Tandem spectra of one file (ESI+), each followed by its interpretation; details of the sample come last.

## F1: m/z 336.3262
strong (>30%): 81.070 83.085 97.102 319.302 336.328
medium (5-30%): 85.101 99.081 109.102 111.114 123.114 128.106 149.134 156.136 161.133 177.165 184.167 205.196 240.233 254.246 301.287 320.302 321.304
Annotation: By mass alone: 99.081 C6H11O+, 97.102 C7H13+, 85.101 C6H13+, 83.085 C6H11+, 81.070 C6H9+. Retention time: 6.9 min.

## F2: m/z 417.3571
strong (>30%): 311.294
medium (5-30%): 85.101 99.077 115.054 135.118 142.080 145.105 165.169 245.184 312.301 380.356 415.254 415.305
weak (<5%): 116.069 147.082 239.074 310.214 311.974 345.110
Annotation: Best ion formula, uncertain: C24H49O5+. Retention time: 6.9 min.
Candidates for C24H48O5 [M+H]+, with the chance of each: 2-[2-(2-hydroxyethoxy)ethoxy]ethyl 16-methylheptadecanoate, CC(C)CCCCCCCCCCCCCCC(=O)OCCOCCOCCO: 34%; 2-[2-(2-hydroxyethoxy)ethoxy]ethyl octadecanoate, CCCCCCCCCCCCCCCCCC(=O)OCCOCCOCCO: 24%; 2-[2-(2-hydroxyethoxy)ethoxy]ethyl 2-octyldecanoate, CCCCCCCCC(CCCCCCCC)C(=O)OCCOCCOCCO: 4%; other: 38%
Annotated peaks: 311.294 C20H39O2+ loss of C4H10O3; 115.054 C9H7+; 85.101 C6H13+

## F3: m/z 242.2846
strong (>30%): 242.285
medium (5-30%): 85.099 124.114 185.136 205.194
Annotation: Composition C16H36N+; not identified further. Retention time: 6.9 min.

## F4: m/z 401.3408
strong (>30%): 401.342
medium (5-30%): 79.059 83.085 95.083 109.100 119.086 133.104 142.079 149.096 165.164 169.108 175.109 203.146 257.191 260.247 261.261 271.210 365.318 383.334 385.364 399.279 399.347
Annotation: Composition C27H45O2+; not identified further. Retention time: 7.0 min.

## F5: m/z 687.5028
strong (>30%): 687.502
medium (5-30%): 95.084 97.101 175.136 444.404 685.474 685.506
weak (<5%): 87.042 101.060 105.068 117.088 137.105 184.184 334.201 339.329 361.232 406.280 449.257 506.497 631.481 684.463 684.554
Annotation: Best ion formula, uncertain: C36H72NaO10+. A better scan would help confirm this. Retention time: 7.1 min.

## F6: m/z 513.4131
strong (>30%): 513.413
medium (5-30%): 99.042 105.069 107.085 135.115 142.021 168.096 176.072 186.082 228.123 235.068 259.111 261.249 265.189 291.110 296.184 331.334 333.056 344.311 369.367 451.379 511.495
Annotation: Best ion formula, uncertain: C28H58NaO6+. This ion alone may not settle the call. Retention time: 7.1 min.

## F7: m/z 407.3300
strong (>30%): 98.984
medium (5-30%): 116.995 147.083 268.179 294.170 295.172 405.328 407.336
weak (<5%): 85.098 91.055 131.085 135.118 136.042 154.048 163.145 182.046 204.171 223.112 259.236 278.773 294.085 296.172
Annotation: Ion C22H48O4P+, likely [M+H]+ of C22H47O4P; structure open. Class: Organic phosphoric acids and derivatives. Retention time: 7.2 min.
Candidates for C22H47O4P [M+H]+, with the chance of each: diheptyl octyl phosphate, CCCCCCCCOP(=O)(OCCCCCCC)OCCCCCCC: 7%; bis(9-methyldecyl) hydrogen phosphate, CC(C)CCCCCCCCOP(=O)(O)OCCCCCCCCC(C)C: 5%; diundecyl hydrogen phosphate, CCCCCCCCCCCOP(=O)(O)OCCCCCCCCCCC: 5%; other: 83%
Annotated peaks: 131.085 C10H11+; 98.984 H4O4P+; 91.055 C7H7+

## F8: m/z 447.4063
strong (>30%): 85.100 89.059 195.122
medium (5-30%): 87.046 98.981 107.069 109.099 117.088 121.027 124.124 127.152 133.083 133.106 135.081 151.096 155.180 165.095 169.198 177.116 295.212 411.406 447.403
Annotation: Best ion formula, uncertain: C26H55O5+. A better scan would help confirm this. Retention time: 7.2 min.

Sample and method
Species: Homo sapiens
Instrument: maXis
Run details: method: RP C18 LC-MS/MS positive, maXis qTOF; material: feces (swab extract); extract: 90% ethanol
Data set: AMG 500 antibiotics 09222016
